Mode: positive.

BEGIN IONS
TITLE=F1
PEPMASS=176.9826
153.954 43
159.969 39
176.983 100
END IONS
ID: Likely inorganic or metal-containing ion. A better scan would help confirm this. tR 4.4 min.

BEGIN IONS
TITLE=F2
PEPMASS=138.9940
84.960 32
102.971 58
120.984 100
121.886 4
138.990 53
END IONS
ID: Likely calcium adduct ion: CaCH7O5+. tR 3.2 min.

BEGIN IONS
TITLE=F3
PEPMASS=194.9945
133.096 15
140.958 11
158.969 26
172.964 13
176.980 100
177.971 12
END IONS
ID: Likely inorganic or metal-containing ion. tR 3.4 min.

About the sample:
MS platform: maXis
Method: C18 reverse phase, ESI positive, maXis
Run type: blank
Project: Shiseido skin samples
